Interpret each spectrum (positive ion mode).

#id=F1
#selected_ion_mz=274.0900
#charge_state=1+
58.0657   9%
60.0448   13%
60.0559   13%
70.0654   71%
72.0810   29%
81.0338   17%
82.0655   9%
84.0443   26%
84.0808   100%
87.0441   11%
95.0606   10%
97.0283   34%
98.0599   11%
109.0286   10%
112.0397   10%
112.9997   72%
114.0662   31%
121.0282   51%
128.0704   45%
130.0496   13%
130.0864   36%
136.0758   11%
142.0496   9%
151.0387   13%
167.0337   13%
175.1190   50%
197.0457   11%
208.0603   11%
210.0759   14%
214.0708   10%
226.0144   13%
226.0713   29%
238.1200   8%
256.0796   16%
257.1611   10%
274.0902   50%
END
Tentative composition C9H17NNaO7+. Another ion of the same compound would help confirm this. It comes off at 0.3 min.
Peaks:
  58.0657: C3H8N+
  60.0448: C2H6NO+
  70.0654: C4H8N+
  72.0810: C4H10N+
  81.0338: C5H5O+
  82.0655: C5H8N+
  84.0443: C4H6NO+
  84.0808: C5H10N+
  87.0441: C4H7O2+
  97.0283: C5H5O2+
  98.0599: C5H8NO+
  109.0286: C6H5O2+
  112.0397: C5H6NO2+
  121.0282: C7H5O2+
  128.0704: C6H10NO2+
  130.0496: C5H8NO3+
  130.0864: C6H12NO2+
  136.0758: C8H10NO+
  142.0496: C6H8NO3+
  151.0387: C8H7O3+
  167.0337: C8H7O4+
  214.0708: C9H12NO5+ (loss of H5NaO2)
  256.0796: C9H15NNaO6+ (loss of H2O)
  274.0902: C9H17NNaO7+ precursor

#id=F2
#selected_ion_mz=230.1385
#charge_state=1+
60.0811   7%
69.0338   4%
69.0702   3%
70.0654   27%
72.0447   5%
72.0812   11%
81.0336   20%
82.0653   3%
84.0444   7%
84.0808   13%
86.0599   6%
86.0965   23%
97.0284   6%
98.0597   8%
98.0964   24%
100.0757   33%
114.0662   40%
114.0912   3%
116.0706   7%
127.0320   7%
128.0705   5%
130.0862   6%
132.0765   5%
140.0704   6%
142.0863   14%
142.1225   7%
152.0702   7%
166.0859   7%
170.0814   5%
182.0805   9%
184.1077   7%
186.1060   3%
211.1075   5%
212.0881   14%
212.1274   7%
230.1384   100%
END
Ion formula C11H20NO4+; adduct and structure open. It comes off at 0.4 min.
Peaks:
  60.0811: C3H10N+
  69.0338: C4H5O+
  69.0702: C5H9+
  70.0654: C4H8N+
  72.0447: C3H6NO+
  72.0812: C4H10N+
  81.0336: C5H5O+
  82.0653: C5H8N+
  84.0444: C4H6NO+
  84.0808: C5H10N+
  86.0599: C4H8NO+
  86.0965: C5H12N+
  97.0284: C5H5O2+
  98.0597: C5H8NO+
  98.0964: C6H12N+
  100.0757: C5H10NO+
  114.0912: C6H12NO+
  128.0705: C6H10NO2+
  130.0862: C6H12NO2+
  140.0704: C7H10NO2+ (loss of C4H10O2)
  142.0863: C7H12NO2+ (loss of C4H8O2)
  142.1225: C8H16NO+ (loss of C3H4O3)
  152.0702: C8H10NO2+ (loss of C3H10O2)
  166.0859: C9H12NO2+ (loss of C2H8O2)
  170.0814: C8H12NO3+ (loss of C3H8O)
  182.0805: C9H12NO3+ (loss of C2H8O)
  212.1274: C11H18NO3+ (loss of H2O)
  230.1384: C11H20NO4+ precursor

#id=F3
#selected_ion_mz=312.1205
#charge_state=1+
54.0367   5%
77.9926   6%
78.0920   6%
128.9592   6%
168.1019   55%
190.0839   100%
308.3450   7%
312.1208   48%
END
Tentatively Norcocaine, COC(=O)C1C2CCC(CC1OC(=O)c1ccccc1)N2 (C16H19NO4, [M+Na]+). It comes off at 2.5 min.
Possible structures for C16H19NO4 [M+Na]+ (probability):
  Norcocaine, COC(=O)C1C2CCC(CC1OC(=O)c1ccccc1)N2: 0.62
  not listed: 0.38
Peaks:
  168.1019: C9H14NO2+
  190.0839: C9H13NNaO2+
  312.1208: C16H19NNaO4+ precursor

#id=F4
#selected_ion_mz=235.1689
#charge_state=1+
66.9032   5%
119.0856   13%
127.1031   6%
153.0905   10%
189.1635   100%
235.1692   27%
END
C15H23O2+; most likely C15H22O2 as [M+H]+. No structure assigned. It comes off at 7.5 min.
Peaks:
  119.0856: C9H11+
  153.0905: C9H13O2+ (loss of C6H10)
  189.1635: C14H21+ (loss of CH2O2)
  235.1692: C15H23O2+ precursor

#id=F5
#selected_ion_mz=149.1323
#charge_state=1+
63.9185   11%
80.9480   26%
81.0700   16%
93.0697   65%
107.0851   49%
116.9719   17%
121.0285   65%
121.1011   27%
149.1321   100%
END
Ion formula C11H17+; adduct and structure open. It comes off at 7.7 min.
Peaks:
  81.0700: C6H9+ (loss of C5H8)
  93.0697: C7H9+ (loss of C4H8)
  107.0851: C8H11+ (loss of C3H6)
  121.1011: C9H13+ (loss of C2H4)
  149.1321: C11H17+ precursor

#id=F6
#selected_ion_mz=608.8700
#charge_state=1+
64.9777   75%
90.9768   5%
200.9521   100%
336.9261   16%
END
Likely inorganic or metal-containing ion. It comes off at 11.8 min.

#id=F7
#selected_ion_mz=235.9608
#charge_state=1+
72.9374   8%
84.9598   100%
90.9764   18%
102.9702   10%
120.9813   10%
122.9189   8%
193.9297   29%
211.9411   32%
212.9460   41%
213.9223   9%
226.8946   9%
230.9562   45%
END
Likely inorganic or metal-containing ion. It comes off at 12.0 min.

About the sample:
Organism: Rattus
Acquired on: Q Exactive
Preparation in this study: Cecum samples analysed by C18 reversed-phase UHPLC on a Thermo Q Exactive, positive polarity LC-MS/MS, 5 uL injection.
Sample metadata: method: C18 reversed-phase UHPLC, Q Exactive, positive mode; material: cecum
Dataset: SEED - Rat Cecum
